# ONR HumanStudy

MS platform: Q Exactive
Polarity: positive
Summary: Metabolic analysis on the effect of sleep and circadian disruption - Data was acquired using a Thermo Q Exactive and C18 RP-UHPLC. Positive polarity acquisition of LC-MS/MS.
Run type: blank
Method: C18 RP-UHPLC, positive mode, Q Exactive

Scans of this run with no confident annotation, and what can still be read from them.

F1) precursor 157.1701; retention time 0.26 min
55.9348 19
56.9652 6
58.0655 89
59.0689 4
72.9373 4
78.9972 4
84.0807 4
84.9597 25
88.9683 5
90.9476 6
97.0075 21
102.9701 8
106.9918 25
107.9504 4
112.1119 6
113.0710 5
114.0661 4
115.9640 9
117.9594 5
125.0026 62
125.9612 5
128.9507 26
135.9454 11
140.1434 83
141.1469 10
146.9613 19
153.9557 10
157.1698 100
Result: The ion is C9H21N2+.

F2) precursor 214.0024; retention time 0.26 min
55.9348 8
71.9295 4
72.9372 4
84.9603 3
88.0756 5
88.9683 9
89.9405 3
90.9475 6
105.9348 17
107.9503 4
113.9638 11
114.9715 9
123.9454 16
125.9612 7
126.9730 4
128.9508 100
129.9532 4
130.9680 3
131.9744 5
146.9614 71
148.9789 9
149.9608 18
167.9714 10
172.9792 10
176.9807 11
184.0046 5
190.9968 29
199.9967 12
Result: Likely inorganic or metal-containing ion.

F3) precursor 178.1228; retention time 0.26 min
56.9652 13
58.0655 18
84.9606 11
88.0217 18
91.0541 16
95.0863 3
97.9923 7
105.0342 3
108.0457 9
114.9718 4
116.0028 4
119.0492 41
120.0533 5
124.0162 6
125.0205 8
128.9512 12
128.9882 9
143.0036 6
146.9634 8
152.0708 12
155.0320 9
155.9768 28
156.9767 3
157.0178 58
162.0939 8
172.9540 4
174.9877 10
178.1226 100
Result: Best ion formula, uncertain: C11H16NO+.

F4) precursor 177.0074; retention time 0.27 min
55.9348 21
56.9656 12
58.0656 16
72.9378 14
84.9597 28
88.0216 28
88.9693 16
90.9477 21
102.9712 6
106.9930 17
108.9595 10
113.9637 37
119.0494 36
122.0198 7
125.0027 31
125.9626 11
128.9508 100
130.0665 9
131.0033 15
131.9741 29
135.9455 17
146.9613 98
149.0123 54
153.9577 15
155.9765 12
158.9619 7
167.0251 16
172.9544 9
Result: Likely inorganic or metal-containing ion.

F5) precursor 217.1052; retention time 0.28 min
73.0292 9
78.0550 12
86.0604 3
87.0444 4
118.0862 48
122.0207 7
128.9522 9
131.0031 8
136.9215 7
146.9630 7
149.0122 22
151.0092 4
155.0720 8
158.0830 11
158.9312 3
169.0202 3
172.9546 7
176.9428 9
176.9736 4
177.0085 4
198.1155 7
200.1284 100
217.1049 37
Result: Best ion formula, uncertain: C9H14N4NaO+. The call may need more than this one scan.

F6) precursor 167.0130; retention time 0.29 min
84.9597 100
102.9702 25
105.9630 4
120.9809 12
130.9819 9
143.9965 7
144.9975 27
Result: Likely inorganic or metal-containing ion.

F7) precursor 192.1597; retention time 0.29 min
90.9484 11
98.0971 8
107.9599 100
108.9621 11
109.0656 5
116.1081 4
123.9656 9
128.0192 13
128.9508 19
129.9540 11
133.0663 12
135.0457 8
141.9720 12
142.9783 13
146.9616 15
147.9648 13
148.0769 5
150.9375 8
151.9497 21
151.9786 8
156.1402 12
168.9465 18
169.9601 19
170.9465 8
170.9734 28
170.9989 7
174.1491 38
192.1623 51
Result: Precursor loses H2O to 174.1491.

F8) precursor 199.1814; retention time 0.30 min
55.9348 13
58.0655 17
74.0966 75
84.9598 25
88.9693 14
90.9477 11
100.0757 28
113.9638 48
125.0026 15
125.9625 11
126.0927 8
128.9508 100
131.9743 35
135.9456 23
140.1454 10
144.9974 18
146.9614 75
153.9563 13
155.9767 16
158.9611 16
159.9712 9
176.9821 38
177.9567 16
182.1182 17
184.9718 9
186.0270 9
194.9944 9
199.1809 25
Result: Best ion formula, uncertain: C11H23N2O+. A better scan would help confirm this. Much of the strong signal is not assigned to this ion.

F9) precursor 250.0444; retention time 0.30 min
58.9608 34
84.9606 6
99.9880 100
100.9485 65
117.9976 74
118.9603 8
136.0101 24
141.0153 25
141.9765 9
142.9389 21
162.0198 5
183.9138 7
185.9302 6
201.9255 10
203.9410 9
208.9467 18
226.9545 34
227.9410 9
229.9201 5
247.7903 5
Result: Likely inorganic or metal-containing ion.

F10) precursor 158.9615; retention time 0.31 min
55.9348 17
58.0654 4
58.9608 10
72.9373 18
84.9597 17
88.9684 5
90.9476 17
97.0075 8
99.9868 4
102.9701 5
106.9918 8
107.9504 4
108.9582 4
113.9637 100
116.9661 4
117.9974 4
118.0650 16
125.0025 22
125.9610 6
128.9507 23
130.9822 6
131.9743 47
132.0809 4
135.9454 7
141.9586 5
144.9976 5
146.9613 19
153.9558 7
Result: Likely inorganic or metal-containing ion.

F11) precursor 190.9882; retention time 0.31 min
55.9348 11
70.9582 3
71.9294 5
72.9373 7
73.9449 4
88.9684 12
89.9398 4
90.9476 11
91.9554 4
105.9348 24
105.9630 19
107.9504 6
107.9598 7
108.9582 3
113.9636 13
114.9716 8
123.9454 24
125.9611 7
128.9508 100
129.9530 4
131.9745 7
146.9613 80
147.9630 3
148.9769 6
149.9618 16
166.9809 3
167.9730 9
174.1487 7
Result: Likely inorganic or metal-containing ion.

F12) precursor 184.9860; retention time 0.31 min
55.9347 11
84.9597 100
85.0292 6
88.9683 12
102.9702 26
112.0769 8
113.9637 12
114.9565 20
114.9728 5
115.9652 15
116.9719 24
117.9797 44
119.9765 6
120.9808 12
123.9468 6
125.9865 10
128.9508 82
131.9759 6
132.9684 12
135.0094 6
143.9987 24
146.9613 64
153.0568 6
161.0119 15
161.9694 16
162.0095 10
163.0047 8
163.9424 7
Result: Likely inorganic or metal-containing ion.

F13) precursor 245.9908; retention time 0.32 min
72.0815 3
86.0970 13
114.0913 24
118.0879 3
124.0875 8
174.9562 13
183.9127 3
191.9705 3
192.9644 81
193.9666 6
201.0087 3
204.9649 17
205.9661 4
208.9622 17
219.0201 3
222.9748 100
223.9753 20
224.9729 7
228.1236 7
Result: Likely inorganic or metal-containing ion.

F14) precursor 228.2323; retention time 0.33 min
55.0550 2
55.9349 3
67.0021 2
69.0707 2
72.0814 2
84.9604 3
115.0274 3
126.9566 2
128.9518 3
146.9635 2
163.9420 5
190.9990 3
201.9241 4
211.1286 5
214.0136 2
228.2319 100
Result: Best ion formula, uncertain: C14H30NO+. The call may need more than this one scan.

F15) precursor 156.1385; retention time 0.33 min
58.0656 100 C3H8N+
59.0690 4
83.0492 10 C5H7O+
84.9598 17
97.0076 13
102.9702 4
106.9919 17
111.9682 4
115.9641 5
125.0026 41
140.1433 3
156.1383 32 C9H18NO+ (precursor)
Result: C9H18NO+; most likely C9H17NO as [M+H]+. No structure assigned.
Possible structures for C9H17NO [M+H]+ (probability): 0.49 Triacetonamine, CC1(C)CC(=O)CC(C)(C)N1 | 0.51 other
